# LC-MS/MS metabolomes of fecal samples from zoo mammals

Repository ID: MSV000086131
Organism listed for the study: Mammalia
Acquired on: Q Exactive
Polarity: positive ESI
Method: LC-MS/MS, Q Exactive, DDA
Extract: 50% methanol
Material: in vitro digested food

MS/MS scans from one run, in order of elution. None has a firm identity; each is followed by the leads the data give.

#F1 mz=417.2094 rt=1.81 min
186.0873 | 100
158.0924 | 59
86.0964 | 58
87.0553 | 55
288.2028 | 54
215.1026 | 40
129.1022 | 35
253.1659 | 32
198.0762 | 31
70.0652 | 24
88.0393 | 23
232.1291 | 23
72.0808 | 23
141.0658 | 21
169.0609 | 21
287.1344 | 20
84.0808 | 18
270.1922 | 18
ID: Fragments with one fitting formula: 169.0609 C7H9N2O3+, 158.0924 C6H12N3O2+, 141.0658 C6H9N2O2+, 129.1022 C6H13N2O+, 88.0393 C3H6NO2+, 87.0553 C3H7N2O+, 86.0964 C5H12N+, 84.0808 C5H10N+, 72.0808 C4H10N+, 70.0652 C4H8N+. Commonly read as 86.0964 (leucine or isoleucine immonium), 84.0808 (lysine or pipecolate immonium), 70.0652 (proline immonium), though other structures fit. Ranked ion formulas (unconfirmed): C16H29N6O7+ (100% of fragment height).

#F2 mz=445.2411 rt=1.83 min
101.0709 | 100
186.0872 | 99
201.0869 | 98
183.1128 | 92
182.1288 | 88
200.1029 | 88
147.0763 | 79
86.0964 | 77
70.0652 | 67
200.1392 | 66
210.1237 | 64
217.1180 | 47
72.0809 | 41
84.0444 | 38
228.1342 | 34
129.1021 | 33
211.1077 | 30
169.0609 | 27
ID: C18H33N6O7+; most likely C18H32N6O7 as [M+H]+. No structure assigned. This scan alone may not settle the call. Estimated probability 0.91.
Assigned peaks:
- m/z 70.0652 C4H8N+
- m/z 72.0809 C4H10N+
- m/z 84.0444 C4H6NO+
- m/z 86.0964 C5H12N+
- m/z 101.0709 C4H9N2O+
- m/z 129.1021 C6H13N2O+
- m/z 147.0763 C5H11N2O3+
- m/z 169.0609 C7H9N2O3+
- m/z 182.1288 C9H16N3O+
- m/z 183.1128 C9H15N2O2+
- m/z 186.0872 C7H12N3O3+
- m/z 200.1029 C8H14N3O3+
- m/z 200.1392 C9H18N3O2+
- m/z 201.0869 C8H13N2O4+
- m/z 210.1237 C10H16N3O2+
- m/z 211.1077 C10H15N2O3+
- m/z 217.1180 C9H17N2O4+
- m/z 228.1342 C10H18N3O3+
Structure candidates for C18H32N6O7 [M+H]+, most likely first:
- CC(NC(=O)C(NC(=O)C(CCC(N)=O)NC(=O)C(N)CCC(N)=O)C(C)C)C(=O)O (in silico) (19%)
- none of these (81%)

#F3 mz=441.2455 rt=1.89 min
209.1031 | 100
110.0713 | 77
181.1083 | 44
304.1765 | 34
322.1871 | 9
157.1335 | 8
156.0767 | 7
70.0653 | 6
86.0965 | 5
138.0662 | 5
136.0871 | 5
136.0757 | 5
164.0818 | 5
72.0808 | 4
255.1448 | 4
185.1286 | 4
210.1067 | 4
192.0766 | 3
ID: C19H33N6O6+; most likely C19H32N6O6 as [M+H]+. No structure assigned. Class: Polypeptides. Estimated probability 0.71.
Assigned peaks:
- m/z 70.0653 C4H8N+
- m/z 72.0808 C4H10N+
- m/z 86.0965 C5H12N+
- m/z 110.0713 C5H8N3+
- m/z 136.0757 C8H10NO+
- m/z 136.0871 C7H10N3+
- m/z 138.0662 C6H8N3O+
- m/z 156.0767 C6H10N3O2+
- m/z 157.1335 C8H17N2O+
- m/z 164.0818 C8H10N3O+
- m/z 181.1083 C8H13N4O+
- m/z 185.1286 C9H17N2O2+
- m/z 209.1031 C9H13N4O2+
- m/z 255.1448 C11H19N4O3+ (loss of C8H14N2O3)
- m/z 304.1765 C15H22N5O2+ (loss of C4H11NO4)
- m/z 322.1871 C15H24N5O3+ (loss of C4H9NO3)
